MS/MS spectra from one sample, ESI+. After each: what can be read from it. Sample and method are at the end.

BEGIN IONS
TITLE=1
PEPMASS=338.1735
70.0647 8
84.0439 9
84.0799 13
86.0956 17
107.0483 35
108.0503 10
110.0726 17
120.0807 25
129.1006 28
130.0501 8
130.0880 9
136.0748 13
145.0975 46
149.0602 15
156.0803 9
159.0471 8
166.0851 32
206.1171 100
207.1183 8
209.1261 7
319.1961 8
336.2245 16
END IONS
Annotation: Fragments with one fitting formula: 156.0803 C11H10N+, 130.0501 C5H8NO3+, 120.0807 C8H10N+, 86.0956 C5H12N+, 84.0799 C5H10N+, 84.0439 C4H6NO+, 70.0647 C4H8N+. Often a marker: 120.0807 (phenylalanine immonium), 86.0956 (leucine or isoleucine immonium); isomers are possible. Retention 147 s.

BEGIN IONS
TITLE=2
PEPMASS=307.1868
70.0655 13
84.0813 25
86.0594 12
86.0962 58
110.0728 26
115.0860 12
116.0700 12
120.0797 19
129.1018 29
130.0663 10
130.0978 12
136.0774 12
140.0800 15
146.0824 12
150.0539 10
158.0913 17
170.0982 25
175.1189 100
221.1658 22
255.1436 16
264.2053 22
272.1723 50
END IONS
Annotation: Fragments with one fitting formula: 116.0700 C5H10NO2+, 115.0860 C5H11N2O+, 86.0962 C5H12N+, 86.0594 C4H8NO+, 84.0813 C5H10N+, 70.0655 C4H8N+. Often a marker: 86.0962 (leucine or isoleucine immonium), 84.0813 (lysine or pipecolate immonium); isomers are possible. Retention 161 s.

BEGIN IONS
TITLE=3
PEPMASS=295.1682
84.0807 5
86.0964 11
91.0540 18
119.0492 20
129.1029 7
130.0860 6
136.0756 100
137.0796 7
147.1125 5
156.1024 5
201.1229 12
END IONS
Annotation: Ion formula probably C12H27N2O4S+. Another ion of the same compound would help confirm this. Retention 157 s.

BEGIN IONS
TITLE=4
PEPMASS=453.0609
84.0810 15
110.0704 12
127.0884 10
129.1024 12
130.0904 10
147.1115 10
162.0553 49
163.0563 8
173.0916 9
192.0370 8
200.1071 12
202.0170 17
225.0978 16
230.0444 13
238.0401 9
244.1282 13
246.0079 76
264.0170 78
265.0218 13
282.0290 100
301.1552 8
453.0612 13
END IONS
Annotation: Fragments with one fitting formula: 173.0916 C7H13N2O3+, 129.1024 C6H13N2O+, 110.0704 C5H8N3+, 84.0810 C5H10N+. Often a marker: 84.0810 (lysine or pipecolate immonium); isomers are possible. Retention 143 s.

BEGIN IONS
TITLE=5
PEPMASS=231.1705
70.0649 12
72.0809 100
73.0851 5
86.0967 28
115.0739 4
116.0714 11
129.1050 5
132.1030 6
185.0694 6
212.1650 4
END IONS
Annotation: Ion formula probably C11H23N2O3+. The call may need more than this one scan. Retention 102 s.

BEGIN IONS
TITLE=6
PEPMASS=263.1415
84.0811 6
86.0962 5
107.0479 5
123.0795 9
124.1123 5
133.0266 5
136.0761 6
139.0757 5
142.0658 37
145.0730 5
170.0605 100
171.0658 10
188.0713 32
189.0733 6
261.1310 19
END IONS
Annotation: Fragments with one fitting formula: 84.0811 C5H10N+. Retention 122 s.

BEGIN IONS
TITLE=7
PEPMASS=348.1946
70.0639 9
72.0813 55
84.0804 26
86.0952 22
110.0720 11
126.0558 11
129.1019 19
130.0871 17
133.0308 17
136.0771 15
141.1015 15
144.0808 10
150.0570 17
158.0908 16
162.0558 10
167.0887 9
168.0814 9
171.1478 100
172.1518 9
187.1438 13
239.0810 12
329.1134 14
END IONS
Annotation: Ion formula probably C15H30N3O4S+. Retention 153 s.

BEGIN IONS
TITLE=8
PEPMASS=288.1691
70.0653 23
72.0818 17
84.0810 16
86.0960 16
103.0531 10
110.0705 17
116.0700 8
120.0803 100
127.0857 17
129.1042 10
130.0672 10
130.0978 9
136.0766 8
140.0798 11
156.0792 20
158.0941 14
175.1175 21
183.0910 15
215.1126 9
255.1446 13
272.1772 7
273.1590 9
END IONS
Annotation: Fragments with one fitting formula: 120.0803 C8H10N+, 116.0700 C5H10NO2+, 110.0705 C5H8N3+, 86.0960 C5H12N+, 84.0810 C5H10N+, 70.0653 C4H8N+. Often a marker: 120.0803 (phenylalanine immonium), 110.0705 (histidine immonium), 86.0960 (leucine or isoleucine immonium); isomers are possible. Retention 159 s.

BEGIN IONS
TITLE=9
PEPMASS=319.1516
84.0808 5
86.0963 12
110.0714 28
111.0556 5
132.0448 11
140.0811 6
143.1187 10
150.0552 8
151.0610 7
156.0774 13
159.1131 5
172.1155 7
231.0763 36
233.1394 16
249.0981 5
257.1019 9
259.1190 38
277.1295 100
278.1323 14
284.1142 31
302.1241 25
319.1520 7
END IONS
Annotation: Losses from the precursor: NH3 to 302.1241, H2O + NH3 to 284.1142. Ion formula probably C14H19N6O3+. A better scan would help confirm this. Retention 161 s.

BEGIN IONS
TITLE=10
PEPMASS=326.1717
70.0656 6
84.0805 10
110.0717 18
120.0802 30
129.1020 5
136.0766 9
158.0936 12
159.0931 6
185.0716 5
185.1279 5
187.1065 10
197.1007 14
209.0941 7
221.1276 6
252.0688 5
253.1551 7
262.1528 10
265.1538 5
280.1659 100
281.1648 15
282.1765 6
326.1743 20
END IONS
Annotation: Losses from the precursor: CH2O2 to 280.1659. Ion C15H24N3O5+, likely [M+H]+ of C15H23N3O5; structure open. A better scan would help confirm this. Retention 152 s.
Possible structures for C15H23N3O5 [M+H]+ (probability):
14% O=C(O)CCCCCCCC(=O)NC(Cc1cnc[nH]1)C(=O)O (in silico)
86% none of these

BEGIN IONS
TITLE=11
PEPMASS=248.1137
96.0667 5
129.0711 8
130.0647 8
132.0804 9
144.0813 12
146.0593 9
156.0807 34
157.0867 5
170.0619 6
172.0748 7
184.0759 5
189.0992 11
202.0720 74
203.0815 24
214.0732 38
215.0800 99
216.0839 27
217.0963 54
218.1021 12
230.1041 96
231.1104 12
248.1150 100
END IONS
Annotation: Losses from the precursor: H2O to 230.1041, C2H6O to 202.0720. Ion C11H14N5O2+, likely [M+H]+ of C11H13N5O2; structure open. Retention 115 s.
Possible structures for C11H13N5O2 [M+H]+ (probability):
14% CC(CO)c1cn2c3nc[nH]c3c(=O)n(C)c2n1 (in silico)
86% none of these

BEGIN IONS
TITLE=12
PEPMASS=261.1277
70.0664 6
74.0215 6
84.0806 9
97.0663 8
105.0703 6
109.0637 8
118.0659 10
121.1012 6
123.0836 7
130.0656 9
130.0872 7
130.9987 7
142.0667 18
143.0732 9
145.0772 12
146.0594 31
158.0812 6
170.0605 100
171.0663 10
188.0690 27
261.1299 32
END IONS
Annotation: Ion formula probably C11H21N2O3S+. The call may need more than this one scan. Some main peaks are unassigned, so the spectrum may be mixed. Retention 114 s.

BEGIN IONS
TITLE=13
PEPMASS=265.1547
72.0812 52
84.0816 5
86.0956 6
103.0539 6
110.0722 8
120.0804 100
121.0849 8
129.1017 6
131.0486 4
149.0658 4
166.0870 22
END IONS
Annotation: Ion C14H21N2O3+, likely [M+H]+ of C14H20N2O3; structure open. Retention 156 s.
Possible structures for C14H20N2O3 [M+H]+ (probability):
10% Valylphenylalanine, CC(C)C(N)C(=O)NC(Cc1ccccc1)C(=O)O
90% none of these

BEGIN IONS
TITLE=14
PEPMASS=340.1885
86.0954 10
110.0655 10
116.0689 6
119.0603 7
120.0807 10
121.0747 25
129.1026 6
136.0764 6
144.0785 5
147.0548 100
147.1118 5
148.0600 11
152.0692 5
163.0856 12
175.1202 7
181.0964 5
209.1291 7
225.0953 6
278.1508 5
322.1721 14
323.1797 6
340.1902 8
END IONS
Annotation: Ion formula probably C16H26N3O5+. A better scan would help confirm this. Retention 151 s.

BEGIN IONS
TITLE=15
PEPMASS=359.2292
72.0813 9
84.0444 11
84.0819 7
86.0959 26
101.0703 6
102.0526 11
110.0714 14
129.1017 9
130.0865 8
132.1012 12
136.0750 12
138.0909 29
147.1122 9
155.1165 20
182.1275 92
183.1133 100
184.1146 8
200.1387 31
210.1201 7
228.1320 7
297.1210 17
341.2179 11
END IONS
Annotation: Losses from the precursor: H2O to 341.2179. [M+H]+ of C16H30N4O5; a weak lead is Gln-Val-Leu, CC(C)CC(NC(=O)C(NC(=O)C(N)CCC(N)=O)C(C)C)C(=O)O or something close to it. Retention 160 s.
Possible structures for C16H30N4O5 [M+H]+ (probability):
37% Gln-Val-Leu, CC(C)CC(NC(=O)C(NC(=O)C(N)CCC(N)=O)C(C)C)C(=O)O
11% Gln-Val-Ile, CCC(C)C(NC(=O)C(NC(=O)C(N)CCC(N)=O)C(C)C)C(=O)O
52% none of these

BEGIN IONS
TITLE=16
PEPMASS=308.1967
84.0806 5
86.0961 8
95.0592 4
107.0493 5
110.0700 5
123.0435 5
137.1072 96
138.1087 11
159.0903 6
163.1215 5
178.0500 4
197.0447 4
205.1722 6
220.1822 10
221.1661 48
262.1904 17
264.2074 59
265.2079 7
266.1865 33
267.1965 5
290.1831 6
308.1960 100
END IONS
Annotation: Losses from the precursor: C2H2O to 266.1865, CO2 to 264.2074, CH2O2 to 262.1904. Ion C16H26N3O3+, likely [M+H]+ of C16H25N3O3; structure open. Class: Carboxylic acids and derivatives. A better scan would help confirm this. Retention 107 s.

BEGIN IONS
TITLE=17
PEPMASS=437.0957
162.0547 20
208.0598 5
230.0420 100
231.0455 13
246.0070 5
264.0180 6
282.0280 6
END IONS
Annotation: Ion formula probably C20H18N2NaO8+. Retention 140 s.

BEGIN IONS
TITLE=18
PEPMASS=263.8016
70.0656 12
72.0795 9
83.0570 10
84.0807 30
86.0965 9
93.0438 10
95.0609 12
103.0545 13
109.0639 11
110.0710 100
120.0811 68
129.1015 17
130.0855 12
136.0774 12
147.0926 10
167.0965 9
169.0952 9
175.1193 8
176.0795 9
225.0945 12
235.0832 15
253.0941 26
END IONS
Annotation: No annotation. Retention 148 s.

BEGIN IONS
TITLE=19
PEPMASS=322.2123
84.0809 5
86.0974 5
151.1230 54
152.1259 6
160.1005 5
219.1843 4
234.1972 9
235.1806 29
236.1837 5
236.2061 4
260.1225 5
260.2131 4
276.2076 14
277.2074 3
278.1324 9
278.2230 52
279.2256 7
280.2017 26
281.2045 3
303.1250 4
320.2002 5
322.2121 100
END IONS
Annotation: Losses from the precursor: C2H2O to 280.2017, CO2 to 278.2230, CH2O2 to 276.2076. Ion formula C17H28N3O3+; adduct and structure open. A better scan would help confirm this. Retention 158 s.

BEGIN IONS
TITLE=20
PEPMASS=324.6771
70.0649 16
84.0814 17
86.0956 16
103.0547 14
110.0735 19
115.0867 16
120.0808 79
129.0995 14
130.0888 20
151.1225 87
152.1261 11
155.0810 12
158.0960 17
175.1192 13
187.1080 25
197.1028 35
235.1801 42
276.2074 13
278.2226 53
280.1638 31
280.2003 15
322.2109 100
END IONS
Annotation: Fragments with one fitting formula: 120.0808 C8H10N+, 115.0867 C5H11N2O+, 103.0547 C8H7+, 86.0956 C5H12N+, 84.0814 C5H10N+, 70.0649 C4H8N+. Often a marker: 120.0808 (phenylalanine immonium), 86.0956 (leucine or isoleucine immonium), 84.0814 (lysine or pipecolate immonium); isomers are possible. Retention 154 s.

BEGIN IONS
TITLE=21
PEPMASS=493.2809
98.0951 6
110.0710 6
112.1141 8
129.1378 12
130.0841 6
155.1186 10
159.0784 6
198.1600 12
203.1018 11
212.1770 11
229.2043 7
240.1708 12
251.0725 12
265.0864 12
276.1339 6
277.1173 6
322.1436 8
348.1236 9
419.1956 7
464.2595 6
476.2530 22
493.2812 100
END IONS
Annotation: Losses from the precursor: NH3 to 476.2530. [M+H]+ of C28H36N4O4; a weak lead is O=C1C2c3cc(ccc3OC2c2ccc(O)cc2)C2CC(O)=NCCCN1CCCCNCCCN2 or something close to it. A better scan would help confirm this. Retention 152 s.
Possible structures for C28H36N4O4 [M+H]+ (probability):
34% O=C1C2c3cc(ccc3OC2c2ccc(O)cc2)C2CC(O)=NCCCN1CCCCNCCCN2
10% O=C1CC2NCCCNCCCCN(CCCN1)C(=O)C1c3c(cccc32)OC1c1ccc(O)cc1
5% O=C1CC2NCCCNCCCCN(CCCN1)C(=O)C=Cc1ccc(O)c(c1)Oc1ccc2cc1
51% none of these

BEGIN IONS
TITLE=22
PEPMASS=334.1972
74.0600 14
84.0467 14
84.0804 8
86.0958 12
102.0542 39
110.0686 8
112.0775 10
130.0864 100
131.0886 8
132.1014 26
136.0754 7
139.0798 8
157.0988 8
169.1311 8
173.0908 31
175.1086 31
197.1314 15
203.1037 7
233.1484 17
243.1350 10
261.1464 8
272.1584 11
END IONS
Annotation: Fragments with one fitting formula: 136.0754 C8H10NO+, 130.0864 C6H12NO2+, 102.0542 C4H8NO2+, 86.0958 C5H12N+, 84.0804 C5H10N+, 74.0600 C3H8NO+. Retention 110 s.

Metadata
Source: Mus musculus
MS platform: maXis
Preparation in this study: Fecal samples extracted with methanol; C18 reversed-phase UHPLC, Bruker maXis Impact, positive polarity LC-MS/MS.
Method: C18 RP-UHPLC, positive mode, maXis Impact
Extract: methanol
Material: feces
Dataset: SEED Mouse Fecal
Repository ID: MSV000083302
